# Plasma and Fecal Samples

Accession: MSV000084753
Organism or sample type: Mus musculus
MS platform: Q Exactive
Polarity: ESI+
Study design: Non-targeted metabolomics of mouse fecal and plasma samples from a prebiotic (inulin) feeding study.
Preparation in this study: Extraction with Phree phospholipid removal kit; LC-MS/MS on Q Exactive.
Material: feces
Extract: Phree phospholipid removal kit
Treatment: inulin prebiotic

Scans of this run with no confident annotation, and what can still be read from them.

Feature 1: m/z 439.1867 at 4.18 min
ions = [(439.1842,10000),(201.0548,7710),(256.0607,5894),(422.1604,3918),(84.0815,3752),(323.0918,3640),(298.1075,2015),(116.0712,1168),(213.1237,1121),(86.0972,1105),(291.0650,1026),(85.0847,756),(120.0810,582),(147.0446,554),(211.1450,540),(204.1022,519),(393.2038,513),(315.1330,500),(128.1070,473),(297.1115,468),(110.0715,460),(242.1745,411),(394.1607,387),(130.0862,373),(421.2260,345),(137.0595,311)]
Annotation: Losses from the precursor: NH3 to 422.1604. Tentative formulas, best first: C24H27N2O6+ 0.72. Under C24H27N2O6+: main product ions: 422.1604 C24H24NO6+, 323.0918 C19H15O5+, 315.1330 C17H19N2O4+, 298.1075 C17H16NO4+, 297.1115 C18H17O4+, 291.0650 C18H11O4+, 256.0607 C14H10NO4+, 213.1237 C10H17N2O3+, 211.1450 C11H19N2O2+, 204.1022 C12H14NO2+, 201.0548 C12H9O3+, 147.0446 C9H7O2+, 137.0595 C8H9O2+, 130.0862 C6H12NO2+, 128.1070 C7H14NO+, 120.0810 C8H10N+, 116.0712 C5H10NO2+, 86.0972 C5H12N+, 84.0815 C5H10N+.

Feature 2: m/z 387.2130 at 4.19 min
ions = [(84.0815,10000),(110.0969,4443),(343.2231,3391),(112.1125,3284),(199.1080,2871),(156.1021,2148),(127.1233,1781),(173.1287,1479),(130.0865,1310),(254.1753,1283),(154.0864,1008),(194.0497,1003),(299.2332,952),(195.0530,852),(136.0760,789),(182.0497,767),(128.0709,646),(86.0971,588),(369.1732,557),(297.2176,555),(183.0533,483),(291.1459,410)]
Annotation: Losses from the precursor: CO2 to 343.2231. Fragments with one fitting formula: 136.0760 C8H10NO+, 127.1233 C7H15N2+, 112.1125 C7H14N+, 110.0969 C7H12N+, 86.0971 C5H12N+, 84.0815 C5H10N+. Tentative formulas, best first: C18H31N2O7+ 0.38.

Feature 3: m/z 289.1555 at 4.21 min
ions = [(289.1548,10000,"precursor"),(243.1494,5298,"C15H19N2O+ loss of CH2O2"),(158.0603,3430,"C10H8NO+"),(158.1177,1998,"C8H16NO2+"),(186.1313,1606),(144.1021,1146,"C7H14NO2+"),(160.0759,1005,"C10H10NO+"),(130.0654,872,"C9H8N+"),(175.0868,797,"C10H11N2O+"),(112.1125,653,"C7H14N+"),(156.1021,639,"C8H14NO2+"),(85.1018,575,"C6H13+"),(138.1279,368,"C9H16N+"),(86.0971,356,"C5H12N+"),(104.0534,338),(204.0659,301,"C11H10NO3+ loss of C5H11N"),(187.0867,269,"C11H11N2O+"),(81.0706,262,"C6H9+"),(84.0815,258,"C5H10N+"),(215.1382,257),(132.0446,255,"C8H6NO+"),(176.0710,221,"C10H10NO2+"),(211.1325,217,"C12H19O3+ loss of C4H2N2")]
Annotation: C16H21N2O3+; most likely C16H20N2O3 as [M+H]+. No structure assigned. Class: Carboxylic acids and derivatives.

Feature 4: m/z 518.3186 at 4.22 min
ions = [(89.0604,10000,"C4H9O2+"),(133.0862,6631,"C6H13O3+"),(113.0602,2942,"C6H9O2+"),(87.0447,2659,"C4H7O2+"),(177.1124,1804,"C8H17O4+"),(483.2807,1744,"C22H43O11+ loss of H2O + NH3"),(86.0971,898),(131.0705,744,"C6H11O3+"),(329.1135,567),(175.0967,520,"C8H15O4+")]
Annotation: C22H48NO12+; most likely C22H44O12 as [M+NH4]+. No structure assigned.
Structure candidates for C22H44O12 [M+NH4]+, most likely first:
COC(=O)CCOCCOCCOCCOCCOCCOCCOCCOCCOCCO, p=0.18
O=CCOCCOCCOCCOCCOCCOCCOCCOCCOCCOCCO (in silico), p=0.04
other, p=0.78

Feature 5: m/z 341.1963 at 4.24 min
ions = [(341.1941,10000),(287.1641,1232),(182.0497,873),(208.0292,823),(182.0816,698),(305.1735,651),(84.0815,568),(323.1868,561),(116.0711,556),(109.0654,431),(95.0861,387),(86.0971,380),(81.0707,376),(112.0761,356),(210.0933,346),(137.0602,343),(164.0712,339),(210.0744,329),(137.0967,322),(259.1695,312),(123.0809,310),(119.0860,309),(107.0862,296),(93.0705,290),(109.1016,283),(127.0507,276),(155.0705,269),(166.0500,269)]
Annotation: Reads as metal adduct ion.

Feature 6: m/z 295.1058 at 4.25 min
ions = [(295.1067,10000,"precursor"),(121.0652,2880,"C8H9O+"),(277.1408,1961),(150.0916,1675,"C9H12NO+"),(242.1471,1544),(206.1262,729),(84.0815,649,"C5H10N+"),(103.0759,503,"C5H11O2+"),(120.0812,483,"C8H10N+"),(277.1917,481),(249.1600,474),(81.0705,392,"C6H9+"),(152.1077,378,"C9H14NO+"),(107.0498,361,"C7H7O+"),(93.0705,361,"C7H9+"),(95.0861,332,"C7H11+"),(136.0758,328,"C8H10NO+"),(107.0861,312,"C8H11+"),(109.1016,309,"C8H13+"),(224.1367,305),(106.0656,299,"C7H8N+"),(86.0970,296,"C5H12N+"),(135.1169,294),(111.0447,282,"C6H7O2+"),(125.0966,277,"C8H13O+"),(175.0868,276,"C10H11N2O+"),(121.1017,276,"C9H13+"),(267.1025,267)]
Annotation: C15H16N2NaO3+; most likely C15H16N2O3 as [M+Na]+. No structure assigned. Another ion of the same compound would help confirm this.

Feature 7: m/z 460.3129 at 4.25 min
ions = [(89.0604,10000,"C4H9O2+"),(133.0862,7812,"C6H13O3+"),(213.1236,3352),(84.0815,3308),(214.1269,2478),(116.0710,2126),(177.1125,1938,"C8H17O4+"),(86.0972,1797),(87.0448,1404,"C4H7O2+"),(129.1023,1036),(120.0813,1003),(130.0865,883),(110.0721,704),(131.0704,698,"C6H11O3+"),(118.0869,676),(102.0921,671),(443.2852,512,"C20H43O10+ loss of NH3"),(175.0968,497,"C8H15O4+"),(85.0849,494),(221.1383,479,"C10H21O5+"),(158.0812,446,"C7H12NO3+"),(367.2323,438,"C17H35O8+ loss of C3H11NO2"),(147.1139,400)]
Annotation: Tentative composition C20H46NO10+.

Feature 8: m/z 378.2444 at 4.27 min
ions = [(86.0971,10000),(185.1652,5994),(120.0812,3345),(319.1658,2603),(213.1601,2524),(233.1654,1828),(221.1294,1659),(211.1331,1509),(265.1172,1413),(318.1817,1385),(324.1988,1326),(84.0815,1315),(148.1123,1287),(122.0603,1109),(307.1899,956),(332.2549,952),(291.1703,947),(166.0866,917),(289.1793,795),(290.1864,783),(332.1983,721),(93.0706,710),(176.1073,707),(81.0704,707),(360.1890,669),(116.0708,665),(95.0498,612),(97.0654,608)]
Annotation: Fragments with one fitting formula: 148.1123 C10H14N+, 120.0812 C8H10N+, 116.0708 C5H10NO2+, 97.0654 C6H9O+, 95.0498 C6H7O+, 93.0706 C7H9+, 86.0971 C5H12N+, 84.0815 C5H10N+, 81.0704 C6H9+.

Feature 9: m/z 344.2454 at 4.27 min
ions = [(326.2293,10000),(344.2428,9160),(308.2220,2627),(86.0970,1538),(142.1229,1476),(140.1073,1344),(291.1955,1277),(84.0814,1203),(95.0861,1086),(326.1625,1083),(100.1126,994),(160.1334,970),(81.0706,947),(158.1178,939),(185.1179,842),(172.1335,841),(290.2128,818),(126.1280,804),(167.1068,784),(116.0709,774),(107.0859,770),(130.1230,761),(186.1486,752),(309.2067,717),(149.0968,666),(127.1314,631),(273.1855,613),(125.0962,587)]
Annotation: Tentative composition C18H34NO5+.

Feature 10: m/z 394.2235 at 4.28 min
ions = [(394.2214,10000,"precursor"),(376.2125,4429,"C21H30NO5+ loss of H2O"),(124.0397,2188,"C6H6NO2+"),(314.1558,1948),(358.2018,1172,"C21H28NO4+ loss of 2 H2O"),(120.0812,951,"C8H10N+"),(340.1918,787,"C21H26NO3+ loss of 3 H2O"),(180.1023,682,"C10H14NO2+"),(86.0972,643,"C5H12N+"),(330.2076,640,"C20H28NO3+ loss of CH2O2 + H2O"),(116.0709,506,"C5H10NO2+"),(84.0814,496,"C5H10N+"),(125.0962,363,"C8H13O+"),(263.0999,353),(166.0870,329,"C9H12NO2+"),(97.1019,306,"C7H13+"),(229.1187,302),(305.1738,297,"C18H25O4+ loss of C3H7NO2"),(95.0495,242,"C6H7O+"),(139.1115,239,"C9H15O+"),(312.1946,235),(323.1854,232,"C18H27O5+ loss of C3H5NO"),(107.0857,216,"C8H11+"),(265.1537,214),(99.0445,203,"C5H7O2+"),(130.0862,201,"C6H12NO2+"),(314.2114,196,"C20H28NO2+ loss of CH4O4"),(189.1119,196,"C9H17O4+")]
Annotation: Tentative composition C21H32NO6+.

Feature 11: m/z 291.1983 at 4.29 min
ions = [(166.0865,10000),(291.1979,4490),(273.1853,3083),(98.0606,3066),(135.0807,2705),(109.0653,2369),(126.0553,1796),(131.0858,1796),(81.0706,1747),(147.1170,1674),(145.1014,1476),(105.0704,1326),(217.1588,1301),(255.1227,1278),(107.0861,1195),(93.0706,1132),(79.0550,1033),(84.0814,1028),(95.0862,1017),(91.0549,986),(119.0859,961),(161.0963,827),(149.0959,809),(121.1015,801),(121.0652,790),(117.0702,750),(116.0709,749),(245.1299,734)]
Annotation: Fragments with one fitting formula: 91.0549 C7H7+, 84.0814 C5H10N+, 81.0706 C6H9+, 79.0550 C6H7+.

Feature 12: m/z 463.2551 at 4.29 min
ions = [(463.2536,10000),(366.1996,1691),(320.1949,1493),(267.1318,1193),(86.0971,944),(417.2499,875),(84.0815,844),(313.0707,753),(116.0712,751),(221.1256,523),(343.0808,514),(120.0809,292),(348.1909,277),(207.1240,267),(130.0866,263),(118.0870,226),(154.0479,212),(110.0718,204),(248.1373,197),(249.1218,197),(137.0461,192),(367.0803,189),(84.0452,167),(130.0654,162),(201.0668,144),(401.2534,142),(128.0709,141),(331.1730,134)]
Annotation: Losses from the precursor: CH2O2 to 417.2499. Fragments with one fitting formula: 130.0866 C6H12NO2+, 130.0654 C9H8N+, 128.0709 C6H10NO2+, 120.0809 C8H10N+, 118.0870 C5H12NO2+, 116.0712 C5H10NO2+, 86.0971 C5H12N+, 84.0815 C5H10N+, 84.0452 C4H6NO+.

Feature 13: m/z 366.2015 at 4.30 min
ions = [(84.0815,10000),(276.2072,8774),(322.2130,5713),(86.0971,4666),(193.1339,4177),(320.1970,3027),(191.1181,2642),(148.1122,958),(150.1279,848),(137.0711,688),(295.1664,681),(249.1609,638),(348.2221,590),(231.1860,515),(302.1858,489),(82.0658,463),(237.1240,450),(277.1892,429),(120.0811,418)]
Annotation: Losses from the precursor: CO2 to 322.2130, CH2O2 to 320.1970. Fragments with one fitting formula: 150.1279 C10H16N+, 148.1122 C10H14N+, 86.0971 C5H12N+, 84.0815 C5H10N+. Tentative formulas, best first: C18H28N3O5+ 0.40.

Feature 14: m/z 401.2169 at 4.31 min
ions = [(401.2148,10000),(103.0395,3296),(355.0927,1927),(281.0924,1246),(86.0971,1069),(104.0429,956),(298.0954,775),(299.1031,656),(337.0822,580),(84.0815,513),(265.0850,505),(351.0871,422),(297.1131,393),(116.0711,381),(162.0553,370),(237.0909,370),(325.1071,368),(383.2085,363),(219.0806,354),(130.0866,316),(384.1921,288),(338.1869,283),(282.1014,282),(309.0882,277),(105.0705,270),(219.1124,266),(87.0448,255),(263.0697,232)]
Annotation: Fragments with one fitting formula: 130.0866 C6H12NO2+, 116.0711 C5H10NO2+, 105.0705 C8H9+, 103.0395 C4H7O3+, 87.0448 C4H7O2+, 86.0971 C5H12N+, 84.0815 C5H10N+.

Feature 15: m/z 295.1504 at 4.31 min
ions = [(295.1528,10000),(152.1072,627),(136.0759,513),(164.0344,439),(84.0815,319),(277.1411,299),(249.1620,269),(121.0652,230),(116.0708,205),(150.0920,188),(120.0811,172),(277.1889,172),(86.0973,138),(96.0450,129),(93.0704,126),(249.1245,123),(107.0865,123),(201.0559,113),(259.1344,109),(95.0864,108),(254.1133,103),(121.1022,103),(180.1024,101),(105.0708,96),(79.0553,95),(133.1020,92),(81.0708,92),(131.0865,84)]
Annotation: Losses from the precursor: H2O to 277.1411. Fragments with one fitting formula: 133.1020 C10H13+, 131.0865 C10H11+, 121.1022 C9H13+, 116.0708 C5H10NO2+, 105.0708 C8H9+, 95.0864 C7H11+, 93.0704 C7H9+, 86.0973 C5H12N+, 84.0815 C5H10N+, 81.0708 C6H9+.
